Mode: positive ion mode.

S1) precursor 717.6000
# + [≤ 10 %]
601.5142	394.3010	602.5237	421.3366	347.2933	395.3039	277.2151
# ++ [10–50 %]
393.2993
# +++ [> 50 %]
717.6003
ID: Best ion formula, uncertain: C43H82NaO6+. RT = 10.5 min.
Fragment ions: 601.5142 C37H70NaO4+; 393.2993 C24H41O4+; 347.2933 C23H39O2+

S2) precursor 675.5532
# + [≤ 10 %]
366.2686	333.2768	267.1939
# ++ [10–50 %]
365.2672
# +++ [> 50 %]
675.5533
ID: Best ion formula, uncertain: C40H76NaO6+. RT = 10.2 min.
Fragment ions: 675.5533 precursor; 267.1939 C16H27O3+

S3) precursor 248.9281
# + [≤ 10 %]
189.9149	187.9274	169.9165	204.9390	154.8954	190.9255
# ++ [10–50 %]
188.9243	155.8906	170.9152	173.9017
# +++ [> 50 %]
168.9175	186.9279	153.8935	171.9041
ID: Reads as inorganic or metal-containing ion. RT = 11.3 min

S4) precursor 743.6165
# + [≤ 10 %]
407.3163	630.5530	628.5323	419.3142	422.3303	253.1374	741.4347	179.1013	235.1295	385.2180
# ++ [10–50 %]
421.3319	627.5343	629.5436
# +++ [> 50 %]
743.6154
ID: Best ion formula, uncertain: C45H84NaO6+. RT = 10.8 min

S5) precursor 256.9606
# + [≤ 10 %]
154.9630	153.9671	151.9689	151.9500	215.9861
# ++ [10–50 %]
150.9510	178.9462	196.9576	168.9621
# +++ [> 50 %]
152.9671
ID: Reads as inorganic or metal-containing ion. RT = 11.2 min

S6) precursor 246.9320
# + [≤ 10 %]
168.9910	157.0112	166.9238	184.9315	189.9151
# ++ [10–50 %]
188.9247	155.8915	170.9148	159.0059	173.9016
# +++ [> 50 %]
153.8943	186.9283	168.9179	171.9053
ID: Reads as inorganic or metal-containing ion. RT = 11.5 min

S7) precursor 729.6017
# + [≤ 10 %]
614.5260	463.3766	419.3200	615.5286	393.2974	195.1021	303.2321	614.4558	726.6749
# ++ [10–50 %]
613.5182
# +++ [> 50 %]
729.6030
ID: Likely formula C44H82O6 ([M+Na]+, ion C44H82NaO6+). A better scan would help confirm this. RT = 10.1 min.
Fragment ions: 729.6030 precursor; 613.5182 C38H70NaO4+; 303.2321 C20H31O2+; 195.1021 C11H15O3+

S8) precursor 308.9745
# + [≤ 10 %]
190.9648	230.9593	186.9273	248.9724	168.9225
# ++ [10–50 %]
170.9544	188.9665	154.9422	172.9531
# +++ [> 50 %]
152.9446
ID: Reads as inorganic or metal-containing ion. RT = 11.9 min

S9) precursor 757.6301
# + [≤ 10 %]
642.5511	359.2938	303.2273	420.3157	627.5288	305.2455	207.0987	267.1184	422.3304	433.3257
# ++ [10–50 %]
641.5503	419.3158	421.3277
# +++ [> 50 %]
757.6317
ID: Best ion formula, uncertain: C46H86NaO6+. A better scan would help confirm this. RT = 10.5 min.
Fragment ions: 757.6317 precursor; 627.5288 C39H72NaO4+; 421.3277 C24H46NaO4+; 419.3158 C26H43O4+; 359.2938 C24H39O2+; 207.0987 C10H16NaO3+

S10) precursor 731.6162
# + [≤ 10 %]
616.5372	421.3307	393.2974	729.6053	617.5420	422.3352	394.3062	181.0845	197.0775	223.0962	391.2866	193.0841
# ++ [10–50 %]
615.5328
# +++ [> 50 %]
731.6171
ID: Best ion formula, uncertain: C44H84NaO6+. RT = 11.0 min.
Fragment ions: 731.6171 precursor; 615.5328 C38H72NaO4+; 421.3307 C26H45O4+

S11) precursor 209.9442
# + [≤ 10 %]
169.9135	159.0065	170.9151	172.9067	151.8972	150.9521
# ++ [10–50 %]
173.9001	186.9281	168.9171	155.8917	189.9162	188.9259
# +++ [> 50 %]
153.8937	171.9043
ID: Reads as inorganic or metal-containing ion. RT = 11.4 min

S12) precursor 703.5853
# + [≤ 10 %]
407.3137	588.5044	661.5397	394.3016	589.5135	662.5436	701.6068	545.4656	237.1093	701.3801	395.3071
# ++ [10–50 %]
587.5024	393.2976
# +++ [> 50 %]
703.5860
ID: Best ion formula, uncertain: C42H80NaO6+. RT = 11.0 min.
Fragment ions: 703.5860 precursor; 661.5397 C39H74NaO6+ loss of C3H6; 589.5135 C36H70NaO4+; 587.5024 C36H68NaO4+; 237.1093 C11H18NaO4+

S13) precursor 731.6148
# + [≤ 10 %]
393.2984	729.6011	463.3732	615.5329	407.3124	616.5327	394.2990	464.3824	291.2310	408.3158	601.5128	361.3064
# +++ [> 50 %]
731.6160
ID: Best ion formula, uncertain: C44H84NaO6+. A better scan would help confirm this. RT = 10.3 min.
Fragment ions: 731.6160 precursor; 615.5329 C38H72NaO4+; 601.5128 C37H70NaO4+; 463.3732 C27H52NaO4+; 407.3124 C23H44NaO4+; 361.3064 C22H42NaO2+; 291.2310 C19H31O2+

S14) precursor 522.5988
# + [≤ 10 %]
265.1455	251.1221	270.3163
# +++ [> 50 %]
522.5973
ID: Best ion formula, uncertain: C36H76N+. RT = 10.9 min

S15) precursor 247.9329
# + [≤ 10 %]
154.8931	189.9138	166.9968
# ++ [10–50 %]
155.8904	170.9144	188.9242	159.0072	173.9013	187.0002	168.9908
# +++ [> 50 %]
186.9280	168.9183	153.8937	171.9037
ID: Reads as inorganic or metal-containing ion. RT = 11.8 min

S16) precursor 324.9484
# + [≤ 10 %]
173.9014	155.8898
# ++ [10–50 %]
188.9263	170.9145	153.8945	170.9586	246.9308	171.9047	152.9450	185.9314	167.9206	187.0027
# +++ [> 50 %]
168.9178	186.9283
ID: Reads as inorganic or metal-containing ion. RT = 11.5 min

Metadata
MS platform: maXis
Study design: Synthetic mixtures of acyl esters were made by esterification with fatty acids of different chain lengths and analysed by LC-MS/MS to create reference MS/MS spectra. These spectra support reverse metabolomics searches of public data. No biological comparison is designed.
Sample metadata: material: synthetic acyl ester mixture with fatty acid C6:0; run type: standard; method: LC-MS/MS, maXis Q-ToF, positive mode
Project: Synthetic mixtures of acyl esters
Repository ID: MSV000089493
